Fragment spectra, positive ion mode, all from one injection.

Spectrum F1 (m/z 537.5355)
281.2953 14 C18H37N2+
282.2794 100 C18H36NO+
283.2821 19
299.3056 13 C18H39N2O+
300.3107 2
Interpretation: [M+H]+ of C34H68N2O2; a weak lead is N-[2-(hexadecanoylamino)ethyl]hexadecanamide, CCCCCCCCCCCCCCCC(=O)NCCNC(=O)CCCCCCCCCCCCCCC or something close to it. Class: Fatty Acyls. It comes off at 625 s.
Possible structures for C34H68N2O2 [M+H]+ (probability): 0.68 N-[2-(hexadecanoylamino)ethyl]hexadecanamide, CCCCCCCCCCCCCCCC(=O)NCCNC(=O)CCCCCCCCCCCCCCC; 0.32 none of these

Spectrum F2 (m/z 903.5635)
515.2511 21
516.2545 13 C35H34NO3+
517.2378 8 C35H33O4+
520.2515 10
531.2398 18
532.2416 8
534.2225 8 C29H32N3O7+
547.2356 15 C33H31N4O4+
549.2452 21 C30H35N3O7+•
563.2278 45 C33H31N4O5+
564.2374 19 C35H34NO6+
565.2320 9
575.2646 86 C35H35N4O4+
576.2680 37
577.2473 8
591.2623 44 C35H35N4O5+
592.2633 18
593.2440 17
607.2510 20
608.2559 13
609.2686 29 C35H37N4O6+
610.2723 13
622.2465 22
623.2527 61 C35H35N4O7+
624.2569 38 C35H36N4O7+•
625.2617 35
626.2737 9
660.2932 21 C41H42NO7+
661.3018 100 C39H41N4O6+
662.3047 27
842.5318 9
871.5316 9 C54H71N4O6+ loss of CH4O
885.5441 24
886.5478 13
901.5500 59
903.5590 92 C55H75N4O7+ precursor
Interpretation: Ion C55H75N4O7+, likely [M+H]+ of C55H74N4O7; structure open. This scan alone may not settle the call. It comes off at 625 s.
Possible structures for C55H74N4O7 [M+H]+ (probability): 0.05 CCC1=C(C)C2=NC1=CC1=C(C)C3=C(O)C(O)(C(=O)OC)C(=C4NC(=CC5=NC(=C2)C(C(C)=O)=C5C)C(C)C4CCC(=O)OCC=C(C)CCCC(C)CCCC(C)CCCC(C)C)C3=N1; 0.05 C=Cc1c(C)c2cc3nc(c4c5nc(cc6[nH]c(cc1[nH]2)c(C)c6CC)C(C)=C5C(=O)OC4(O)C(=O)OC)C(CCC(=O)OCC=C(C)CCCC(C)CCCC(C)CCCC(C)C)C3C; 0.90 none of these

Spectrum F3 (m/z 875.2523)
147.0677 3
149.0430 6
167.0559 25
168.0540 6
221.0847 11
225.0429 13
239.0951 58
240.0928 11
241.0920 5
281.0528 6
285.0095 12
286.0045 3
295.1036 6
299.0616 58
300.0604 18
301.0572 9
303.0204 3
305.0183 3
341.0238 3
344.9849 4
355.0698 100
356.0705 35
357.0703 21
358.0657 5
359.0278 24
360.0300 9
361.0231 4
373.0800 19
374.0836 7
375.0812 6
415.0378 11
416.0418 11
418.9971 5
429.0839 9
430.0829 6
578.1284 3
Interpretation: Reads as siloxane background ion. It comes off at 625 s.

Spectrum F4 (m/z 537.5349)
281.2932 16
282.2797 100 C18H36NO+
283.2847 23
284.2905 2
299.3051 12 C18H39N2O+
Interpretation: [M+H]+ of C34H68N2O2; a weak lead is N-[2-(hexadecanoylamino)ethyl]hexadecanamide, CCCCCCCCCCCCCCCC(=O)NCCNC(=O)CCCCCCCCCCCCCCC or something close to it. Class: Fatty Acyls. It comes off at 626 s.
Possible structures for C34H68N2O2 [M+H]+ (probability): 0.68 N-[2-(hexadecanoylamino)ethyl]hexadecanamide, CCCCCCCCCCCCCCCC(=O)NCCNC(=O)CCCCCCCCCCCCCCC; 0.32 none of these

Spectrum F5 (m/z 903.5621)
489.2013 3
515.2437 9
521.2487 3
533.2218 5
547.2480 4 C36H35O5+
548.2442 7 C35H34NO5+
549.2454 4
563.2264 94 C33H31N4O5+
564.2325 28
565.2411 10 C33H33N4O5+
566.2331 6
575.2708 13
576.2493 4
577.2521 5
579.2525 6
591.2194 4
591.2679 8
593.2369 19 C34H33N4O6+
607.2512 35
608.2537 16
609.2587 14 C36H37N2O7+
622.2354 27
623.2507 100 C35H35N4O7+
624.2513 55
625.2646 39 C35H37N4O7+
626.2588 5
635.2806 4
661.3075 27
662.3085 14 C41H44NO7+
675.3330 5 C43H47O7+
871.5303 4
872.5138 3
885.5499 11 C55H73N4O6+ loss of H2O
900.5259 3
901.5466 29
903.5566 31 C55H75N4O7+ precursor
Interpretation: Ion C55H75N4O7+, likely [M+H]+ of C55H74N4O7; structure open. Class: Tetrapyrroles and derivatives. It comes off at 626 s.
Possible structures for C55H74N4O7 [M+H]+ (probability): 0.07 CCC1=C(C)C2=NC1=CC1=C(C)C3=C(O)C(O)(C(=O)OC)C(=C4NC(=CC5=NC(=C2)C(C(C)=O)=C5C)C(C)C4CCC(=O)OCC=C(C)CCCC(C)CCCC(C)CCCC(C)C)C3=N1; 0.06 C=Cc1c(C)c2cc3nc(c4c5nc(cc6[nH]c(cc1[nH]2)c(C)c6CC)C(C)=C5C(=O)OC4(O)C(=O)OC)C(CCC(=O)OCC=C(C)CCCC(C)CCCC(C)CCCC(C)C)C3C; 0.87 none of these

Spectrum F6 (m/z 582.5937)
254.2537 2
281.2962 18 C18H37N2+
282.2788 100 C18H36NO+
283.2826 23
284.2831 2
299.3070 29 C18H39N2O+
300.3080 6
301.3138 3
310.3200 2
537.5396 5
Interpretation: Ion formula probably C36H76N3O2+. It comes off at 627 s.
Possible structures for C36H72N2O2 [M+NH4]+ (probability): 0.48 N-[2-(hexadecanoylamino)ethyl]octadecanamide, CCCCCCCCCCCCCCCCCC(=O)NCCNC(=O)CCCCCCCCCCCCCCC; 0.52 none of these

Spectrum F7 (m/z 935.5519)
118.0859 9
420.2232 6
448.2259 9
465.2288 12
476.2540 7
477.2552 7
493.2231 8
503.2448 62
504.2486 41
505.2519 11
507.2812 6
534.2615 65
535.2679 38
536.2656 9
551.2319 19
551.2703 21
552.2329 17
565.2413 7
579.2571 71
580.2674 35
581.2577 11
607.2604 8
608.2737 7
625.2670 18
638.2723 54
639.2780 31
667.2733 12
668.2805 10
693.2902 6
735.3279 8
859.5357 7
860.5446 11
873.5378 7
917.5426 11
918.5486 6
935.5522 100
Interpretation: Mass differences fit H2O to 917.5426. Low-mass fragments fit 118.0859 C5H12NO2+. It comes off at 627 s.

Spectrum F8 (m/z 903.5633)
460.2275 5 C32H30NO2+
492.2552 13
505.2315 7 C29H33N2O6+
515.2487 7 C26H35N4O7+
519.2379 20
520.2462 78
521.2497 14
531.2380 6
533.2460 10
547.2702 9
548.2721 15
563.2264 11 C33H31N4O5+
565.2418 8 C33H33N4O5+
575.2660 20 C35H35N4O4+
591.2598 12 C35H35N4O5+
592.2578 14 C36H36N2O6+•
593.2617 23 C36H37N2O6+
594.2458 8 C36H36NO7+
594.2758 7
606.2829 65 C38H40NO6+
607.2816 29 C37H39N2O6+
608.2791 7
609.2626 8
622.2358 5
623.2587 9
625.2643 20 C35H37N4O7+
626.2627 12
635.2824 8
636.2858 6
675.3173 16 C40H43N4O6+
703.3440 19
704.3532 9 C42H48N4O6+•
885.5490 11 C55H73N4O6+ loss of H2O
886.5522 18
887.5552 9
903.5629 100 C55H75N4O7+ precursor
Interpretation: Ion C55H75N4O7+, likely [M+H]+ of C55H74N4O7; structure open. This scan alone may not settle the call. It comes off at 629 s.

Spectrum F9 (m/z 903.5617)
460.2267 17 C32H30NO2+
473.2332 6
492.2521 18 C33H34NO3+
505.2162 8
515.2418 6
519.2365 24
520.2457 54
521.2509 22
522.2462 7 C30H36NO7+
533.2522 7
547.2713 9
548.2745 14 C31H38N3O6+
575.2596 12 C32H37N3O7+•
576.2734 7 C37H38NO5+
591.2592 15 C35H35N4O5+
592.2631 12
593.2756 30 C35H37N4O5+
594.2727 10 C36H38N2O6+•
606.2823 72 C38H40NO6+
607.2839 22
608.2662 8 C37H38NO7+
609.2719 10 C35H37N4O6+
623.2582 8
625.2662 12 C35H37N4O7+
635.2881 9 C37H39N4O6+
675.3171 25 C40H43N4O6+
676.3179 12
703.3445 19
704.3475 7
843.5402 6 C53H71N4O5+ loss of C2H4O2
869.5583 6
885.5528 19 C55H73N4O6+ loss of H2O
886.5615 20 C55H74N4O6+•
887.5571 9
901.5435 7
903.5599 100 C55H75N4O7+ precursor
Interpretation: Ion C55H75N4O7+, likely [M+H]+ of C55H74N4O7; structure open. It comes off at 630 s.

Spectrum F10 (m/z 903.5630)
460.2232 5 C27H30N3O4+
461.2245 4 C36H29+
492.2507 9
505.2185 3
515.2419 3
519.2435 18
520.2486 31 C34H34NO4+
521.2502 8
531.2494 5 C31H35N2O6+
533.2549 4
547.2661 3 C33H39O7+
548.2710 6
559.2334 4 C34H31N4O4+
575.2661 7 C35H35N4O4+
576.2647 4
591.2573 12 C35H35N4O5+
592.2704 6 C37H38NO6+
593.2741 15 C35H37N4O5+
594.2806 4 C35H38N4O5+•
595.2963 3
606.2827 34 C38H40NO6+
607.2852 9
608.2763 6 C36H38N3O6+
609.2664 9
623.2543 4
625.2653 11 C35H37N4O7+
626.2676 3
635.2849 4 C37H39N4O6+
675.3154 13 C40H43N4O6+
676.3248 4 C42H46NO7+
703.3549 3
885.5503 35 C55H73N4O6+ loss of H2O
886.5583 17 C55H74N4O6+•
887.5554 6
901.5470 12
903.5629 100 C55H75N4O7+ precursor
Interpretation: Ion C55H75N4O7+, likely [M+H]+ of C55H74N4O7; structure open. This scan alone may not settle the call. It comes off at 632 s.

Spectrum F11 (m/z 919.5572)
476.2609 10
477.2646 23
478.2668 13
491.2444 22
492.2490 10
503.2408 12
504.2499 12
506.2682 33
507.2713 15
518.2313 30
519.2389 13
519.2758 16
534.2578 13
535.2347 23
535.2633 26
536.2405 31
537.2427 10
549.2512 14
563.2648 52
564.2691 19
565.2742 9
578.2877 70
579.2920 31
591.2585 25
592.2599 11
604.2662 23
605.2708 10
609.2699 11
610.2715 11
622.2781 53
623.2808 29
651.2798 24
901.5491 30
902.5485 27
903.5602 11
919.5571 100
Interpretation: Mass differences fit H2O to 901.5491. It comes off at 633 s.

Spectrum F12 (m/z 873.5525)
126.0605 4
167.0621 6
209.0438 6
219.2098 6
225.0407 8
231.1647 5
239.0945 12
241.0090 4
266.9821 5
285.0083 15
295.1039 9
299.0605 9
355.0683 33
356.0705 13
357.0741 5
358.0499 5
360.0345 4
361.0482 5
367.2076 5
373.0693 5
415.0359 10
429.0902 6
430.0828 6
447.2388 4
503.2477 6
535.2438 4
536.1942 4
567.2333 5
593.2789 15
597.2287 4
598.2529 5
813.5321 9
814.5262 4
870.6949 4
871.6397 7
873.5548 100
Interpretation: Reads as siloxane background ion. This scan alone may not settle the call. It comes off at 635 s.

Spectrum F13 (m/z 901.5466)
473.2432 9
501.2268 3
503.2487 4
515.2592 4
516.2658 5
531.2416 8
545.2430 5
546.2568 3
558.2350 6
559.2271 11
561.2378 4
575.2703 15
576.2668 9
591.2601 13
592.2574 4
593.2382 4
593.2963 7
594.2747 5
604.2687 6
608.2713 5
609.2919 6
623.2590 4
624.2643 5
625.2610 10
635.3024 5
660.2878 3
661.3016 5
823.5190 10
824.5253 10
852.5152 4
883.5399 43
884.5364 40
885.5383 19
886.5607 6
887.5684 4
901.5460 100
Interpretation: Ion formula probably C55H73N4O7+. This scan alone may not settle the call. It comes off at 636 s.

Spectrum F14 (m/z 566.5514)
196.2046 11
208.2063 100 C14H26N+
209.2097 18
210.2102 2
226.2169 18 C14H28NO+
227.2217 3
236.2384 14
237.2401 3
252.2671 2
254.2504 3
264.2687 15 C18H34N+
265.2745 3
282.2769 5
548.5529 2
Interpretation: A weak lead: Cer 36:1;O2, C36H71NO3, [M+H]+. This scan alone may not settle the call. It comes off at 637 s.

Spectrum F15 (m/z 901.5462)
134.0825 4
238.0813 4 C10H12N3O4+
459.2188 4 C30H27N4O+
484.2215 5 C29H30N3O4+
503.2362 4
517.2548 4
531.2422 8 C35H33NO4+•
548.2302 6
549.2558 11
558.2074 4
559.2255 9
575.2666 11 C35H35N4O4+
576.2664 6
579.2466 4 C35H35N2O6+
590.2560 4 C37H36NO6+
591.2568 19 C35H35N4O5+
592.2565 8 C36H36N2O6+•
593.2698 10
594.2775 5
607.2473 11
608.2562 10
609.2708 8 C35H37N4O6+
610.2673 5
622.2109 4
625.2568 9
659.2855 9 C39H39N4O6+
823.5248 14 C51H71N2O7+ loss of C4H2N2
824.5231 18
851.5109 14 C54H67N4O5+ loss of CH6O2
852.5275 4
869.5187 4 C54H69N4O6+ loss of CH4O
883.5400 64 C55H71N4O6+ loss of H2O
884.5411 48 C55H72N4O6+•
885.5499 12
886.5555 6
901.5461 100 C55H73N4O7+ precursor
Interpretation: Ion formula probably C55H73N4O7+. This scan alone may not settle the call. It comes off at 637 s.

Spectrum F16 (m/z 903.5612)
459.2168 3
460.2230 16 C27H30N3O4+
461.2264 8
492.2505 20
493.2522 7
505.2210 9
506.2289 3
515.2433 6
516.2449 3
519.2379 27
520.2444 84 C29H34N3O6+
521.2478 26
522.2526 5
533.2535 5
547.2665 6 C33H39O7+
548.2767 13
549.2773 4
575.2645 12 C35H35N4O4+
576.2675 5
578.2848 2
591.2606 2
593.2758 13 C35H37N4O5+
594.2777 5
605.2739 2
606.2816 75 C38H40NO6+
607.2852 27
608.2891 6
635.2836 14 C37H39N4O6+
636.2844 6
703.3450 6 C42H47N4O6+
825.5303 4 C53H69N4O4+ loss of C2H6O3
885.5511 18 C55H73N4O6+ loss of H2O
886.5552 26 C55H74N4O6+•
887.5615 12
888.5627 3
903.5616 100 C55H75N4O7+ precursor
Interpretation: Ion C55H75N4O7+, likely [M+H]+ of C55H74N4O7; structure open. This scan alone may not settle the call. It comes off at 641 s.

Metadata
Sample origin: Atta texana
Mass spectrometer: maXis
Method: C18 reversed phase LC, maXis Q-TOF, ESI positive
Material: ant trash material
Setting: trash location TT
Extract: dichloromethane-methanol (2:1)
Study: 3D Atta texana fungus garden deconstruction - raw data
